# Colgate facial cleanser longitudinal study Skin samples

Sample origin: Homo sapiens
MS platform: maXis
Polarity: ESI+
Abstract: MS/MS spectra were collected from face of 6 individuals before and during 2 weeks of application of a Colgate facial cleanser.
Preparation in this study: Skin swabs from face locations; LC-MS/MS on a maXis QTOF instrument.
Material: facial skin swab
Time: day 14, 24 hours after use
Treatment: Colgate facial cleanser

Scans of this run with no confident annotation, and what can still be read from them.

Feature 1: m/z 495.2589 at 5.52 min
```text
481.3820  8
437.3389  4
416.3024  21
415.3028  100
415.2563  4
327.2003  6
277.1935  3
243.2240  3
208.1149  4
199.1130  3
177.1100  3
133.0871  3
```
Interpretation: Likely formula C21H44O9S ([M+Na]+, ion C21H44NaO9S+). Likely class: Organic sulfuric acids and derivatives. Another ion of the same compound would help confirm this. Estimated probability 0.88.
Fragment ions: 415.3028: C21H44NaO6+ (loss of SO3)

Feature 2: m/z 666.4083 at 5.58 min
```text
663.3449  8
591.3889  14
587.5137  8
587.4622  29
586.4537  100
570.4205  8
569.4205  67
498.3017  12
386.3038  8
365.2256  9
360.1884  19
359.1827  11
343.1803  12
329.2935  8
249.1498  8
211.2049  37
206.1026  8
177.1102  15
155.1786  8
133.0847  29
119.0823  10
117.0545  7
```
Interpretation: Ion formula probably C29H64NO13S+. This scan alone may not settle the call.

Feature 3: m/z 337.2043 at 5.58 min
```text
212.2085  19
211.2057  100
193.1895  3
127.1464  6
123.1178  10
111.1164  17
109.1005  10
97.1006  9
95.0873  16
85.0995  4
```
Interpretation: Ion formula probably C16H33O5S+. Another ion of the same compound would help confirm this. Estimated probability 0.70.
Fragment ions: 211.2057: C14H27O+ (loss of C2H6O4S); 123.1178: C9H15+; 111.1164: C8H15+; 109.1005: C8H13+; 97.1006: C7H13+

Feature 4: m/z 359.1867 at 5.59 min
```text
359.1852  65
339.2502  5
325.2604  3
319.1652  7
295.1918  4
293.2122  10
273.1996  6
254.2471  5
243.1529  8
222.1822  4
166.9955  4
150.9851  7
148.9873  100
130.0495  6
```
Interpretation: Likely formula C16H32O5S ([M+Na]+, ion C16H32NaO5S+). This scan alone may not settle the call. Estimated probability 0.78.
Fragment ions: 359.1852: precursor; 295.1918: C14H31O4S+ (loss of C2HNaO); 148.9873: C2H6NaO4S+

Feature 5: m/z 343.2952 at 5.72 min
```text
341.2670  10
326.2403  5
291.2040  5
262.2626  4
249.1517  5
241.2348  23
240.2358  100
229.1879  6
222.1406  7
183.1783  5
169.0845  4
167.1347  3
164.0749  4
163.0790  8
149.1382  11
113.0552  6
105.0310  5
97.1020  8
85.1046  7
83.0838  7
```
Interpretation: Ion formula C19H39N2O3+; adduct and structure open. Some main peaks are unassigned, so the spectrum may be mixed.

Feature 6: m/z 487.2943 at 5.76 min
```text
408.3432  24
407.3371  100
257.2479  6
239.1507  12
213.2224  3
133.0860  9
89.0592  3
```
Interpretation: Likely C12-alkyl-5-ethoxy-sulfate, CCCCCCCCCCCCOCCOCCOCCOCCOCCOS(=O)(=O)O or a close isomer (C22H46O9S, [M+H]+). Likely class: Organic sulfuric acids and derivatives. Estimated probability 0.75.
Ranked candidates for C22H46O9S [M+H]+: 0.75 C12-alkyl-5-ethoxy-sulfate, CCCCCCCCCCCCOCCOCCOCCOCCOCCOS(=O)(=O)O; 0.25 other
Fragment ions: 407.3371: C22H47O6+ (loss of SO3); 257.2479: C16H33O2+; 133.0860: C6H13O3+

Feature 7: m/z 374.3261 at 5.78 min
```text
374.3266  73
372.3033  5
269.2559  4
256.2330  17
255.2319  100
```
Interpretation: Ion formula probably C21H44NO4+. This scan alone may not settle the call. Estimated probability 0.88.
Fragment ions: 374.3266: precursor; 255.2319: C16H31O2+ (loss of C5H13NO2)

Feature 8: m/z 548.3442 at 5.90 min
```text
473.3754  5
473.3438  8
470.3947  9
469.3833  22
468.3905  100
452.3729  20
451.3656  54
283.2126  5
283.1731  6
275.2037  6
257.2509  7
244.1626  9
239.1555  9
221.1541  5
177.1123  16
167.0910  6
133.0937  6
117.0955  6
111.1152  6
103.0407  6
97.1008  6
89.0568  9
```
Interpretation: Ion formula probably C24H54NO10S+.

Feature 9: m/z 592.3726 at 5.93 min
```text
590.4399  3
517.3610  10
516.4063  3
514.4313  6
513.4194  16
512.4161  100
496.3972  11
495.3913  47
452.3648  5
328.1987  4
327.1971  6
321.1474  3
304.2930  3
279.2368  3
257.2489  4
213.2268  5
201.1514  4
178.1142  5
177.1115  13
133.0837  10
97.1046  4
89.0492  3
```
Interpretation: Ion formula probably C26H58NO11S+.

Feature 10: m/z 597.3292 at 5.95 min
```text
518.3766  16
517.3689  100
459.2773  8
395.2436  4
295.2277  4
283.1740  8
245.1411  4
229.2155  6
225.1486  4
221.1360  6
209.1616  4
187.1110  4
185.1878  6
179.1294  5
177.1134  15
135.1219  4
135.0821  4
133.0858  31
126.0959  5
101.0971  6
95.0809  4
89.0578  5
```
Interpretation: Likely formula C26H54O11S ([M+Na]+, ion C26H54NaO11S+). Another ion of the same compound would help confirm this. Estimated probability 0.74.
Fragment ions: 517.3689: C26H54NaO8+ (loss of SO3); 395.2436: C19H39O6S+; 295.2277: C18H31O3+; 229.2155: C14H29O2+; 221.1360: C14H21S+; 133.0858: C6H13O3+; 101.0971: C6H13O+

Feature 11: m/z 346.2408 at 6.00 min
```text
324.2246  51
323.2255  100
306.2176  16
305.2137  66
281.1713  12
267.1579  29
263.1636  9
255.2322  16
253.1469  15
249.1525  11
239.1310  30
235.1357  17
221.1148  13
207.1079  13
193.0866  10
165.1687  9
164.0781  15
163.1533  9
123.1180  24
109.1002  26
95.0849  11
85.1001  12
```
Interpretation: Ion formula probably C18H36NO3S+. This scan alone may not settle the call. Some main peaks are unassigned, so the spectrum may be mixed.

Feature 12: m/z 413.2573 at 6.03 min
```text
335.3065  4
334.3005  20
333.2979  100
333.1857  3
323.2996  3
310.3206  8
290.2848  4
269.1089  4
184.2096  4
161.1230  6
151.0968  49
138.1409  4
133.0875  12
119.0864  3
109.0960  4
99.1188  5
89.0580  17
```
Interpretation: [M+H]+ of C19H40O7S; a weak lead is 2-[2-(2-tridecoxyethoxy)ethoxy]ethyl hydrogen sulfate, CCCCCCCCCCCCCOCCOCCOCCOS(=O)(=O)O or something close to it. This scan alone may not settle the call. Estimated probability 0.64.
Ranked candidates for C19H40O7S [M+H]+: 0.64 2-[2-(2-tridecoxyethoxy)ethoxy]ethyl hydrogen sulfate, CCCCCCCCCCCCCOCCOCCOCCOS(=O)(=O)O; 0.36 other
Fragment ions: 333.2979: C19H41O4+ (loss of SO3); 151.0968: C6H15O4+

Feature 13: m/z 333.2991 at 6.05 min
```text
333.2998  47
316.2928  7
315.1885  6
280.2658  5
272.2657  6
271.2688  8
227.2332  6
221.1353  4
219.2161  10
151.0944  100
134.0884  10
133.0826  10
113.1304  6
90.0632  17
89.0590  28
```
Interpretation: Ion formula probably C19H41O4+. This scan alone may not settle the call. Some main peaks are unassigned, so the spectrum may be mixed.

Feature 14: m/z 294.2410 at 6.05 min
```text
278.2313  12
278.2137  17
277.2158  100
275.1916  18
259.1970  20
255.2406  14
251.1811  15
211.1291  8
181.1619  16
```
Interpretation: Tentative formulas, best first: C18H32NO2+ (score 0.09, explains 25%). Losses from the precursor: NH3 to 277.2158.

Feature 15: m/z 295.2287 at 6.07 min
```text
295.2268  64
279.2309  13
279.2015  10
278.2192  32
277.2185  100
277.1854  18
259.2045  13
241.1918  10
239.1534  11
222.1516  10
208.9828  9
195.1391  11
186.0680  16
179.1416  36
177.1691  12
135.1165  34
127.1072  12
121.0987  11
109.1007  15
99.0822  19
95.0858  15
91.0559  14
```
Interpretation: Ion formula probably C18H31O3+. This scan alone may not settle the call.

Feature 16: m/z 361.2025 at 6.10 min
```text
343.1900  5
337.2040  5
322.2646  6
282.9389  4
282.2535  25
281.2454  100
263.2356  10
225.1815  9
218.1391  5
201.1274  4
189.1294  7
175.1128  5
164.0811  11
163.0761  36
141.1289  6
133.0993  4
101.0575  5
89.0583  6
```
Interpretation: Losses from the precursor: SO3 to 281.2454. By mass alone: 89.0583 C4H9O2+.

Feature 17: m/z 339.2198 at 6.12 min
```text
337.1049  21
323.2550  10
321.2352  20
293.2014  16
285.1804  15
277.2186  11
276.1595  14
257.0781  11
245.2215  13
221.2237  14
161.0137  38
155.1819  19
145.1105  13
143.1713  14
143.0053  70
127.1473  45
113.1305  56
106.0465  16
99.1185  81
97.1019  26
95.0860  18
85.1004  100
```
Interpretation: Ion formula probably C16H35O5S+. Some main peaks are unassigned, so the spectrum may be mixed.

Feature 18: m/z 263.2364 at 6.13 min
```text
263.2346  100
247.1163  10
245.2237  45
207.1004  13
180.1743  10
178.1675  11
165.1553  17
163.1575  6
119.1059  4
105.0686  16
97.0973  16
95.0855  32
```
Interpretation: Ion formula probably C18H31O+.

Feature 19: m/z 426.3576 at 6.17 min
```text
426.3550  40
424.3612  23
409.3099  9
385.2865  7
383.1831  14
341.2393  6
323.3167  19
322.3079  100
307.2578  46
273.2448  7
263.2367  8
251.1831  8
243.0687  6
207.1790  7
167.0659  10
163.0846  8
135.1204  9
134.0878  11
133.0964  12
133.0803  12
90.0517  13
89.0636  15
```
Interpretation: Ion formula probably C25H48NO4+. This scan alone may not settle the call.

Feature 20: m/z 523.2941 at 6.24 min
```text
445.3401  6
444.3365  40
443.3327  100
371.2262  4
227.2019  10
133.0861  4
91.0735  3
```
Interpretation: [M+Na]+ of C23H48O9S; a weak lead is CCCCCCCCCCCCCOCCOCCOCCOCCOCCOS(=O)(=O)O or something close to it. Likely class: Organic sulfuric acids and derivatives. Estimated probability 0.59.
Ranked candidates for C23H48O9S [M+Na]+: 0.59 CCCCCCCCCCCCCOCCOCCOCCOCCOCCOS(=O)(=O)O; 0.41 other
Fragment ions: 443.3327: C23H48NaO6+ (loss of SO3); 227.2019: C14H27O2+

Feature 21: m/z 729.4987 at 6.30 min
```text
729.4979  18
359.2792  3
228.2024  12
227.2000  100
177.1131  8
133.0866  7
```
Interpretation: Likely CCCCCCCCCCCC(=O)OCCOCCOCCOCCOCCOCCOCCOCCOCCOCCOCCOCCO or a close isomer (C36H72O14, [M+H]+). Likely class: Fatty Acyls. Estimated probability 0.73.
Ranked candidates for C36H72O14 [M+H]+: 0.73 CCCCCCCCCCCC(=O)OCCOCCOCCOCCOCCOCCOCCOCCOCCOCCOCCOCCO; 0.27 other
Fragment ions: 729.4979: precursor; 227.2000: C14H27O2+; 177.1131: C8H17O4+; 133.0866: C6H13O3+

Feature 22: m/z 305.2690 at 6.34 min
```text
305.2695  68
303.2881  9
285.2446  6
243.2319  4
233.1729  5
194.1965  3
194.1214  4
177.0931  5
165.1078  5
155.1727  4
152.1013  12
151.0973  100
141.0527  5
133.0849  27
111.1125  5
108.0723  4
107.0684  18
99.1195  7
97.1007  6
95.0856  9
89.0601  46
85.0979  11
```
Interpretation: Likely formula C17H36O4 ([M+H]+, ion C17H37O4+). This scan alone may not settle the call. Estimated probability 0.88.
Ranked candidates for C17H36O4 [M+H]+: 0.24 2-[2-(2-undecoxyethoxy)ethoxy]ethanol, CCCCCCCCCCCOCCOCCOCCO; 0.04 2-[2-[2-(3-methyldecoxy)ethoxy]ethoxy]ethanol, CCCCCCCC(C)CCOCCOCCOCCO; 0.03 2-[2-[2-(2-methyldecoxy)ethoxy]ethoxy]ethanol, CCCCCCCCC(C)COCCOCCOCCO; 0.03 2-[2-(2-undecan-5-yloxyethoxy)ethoxy]ethanol, CCCCCCC(CCCC)OCCOCCOCCO; 0.66 other
Fragment ions: 305.2695: precursor; 243.2319: C15H31O2+ (loss of C2H6O2); 233.1729: C12H25O4+ (loss of C5H12); 151.0973: C6H15O4+ (loss of C11H22); 97.1007: C7H13+; 95.0856: C7H11+
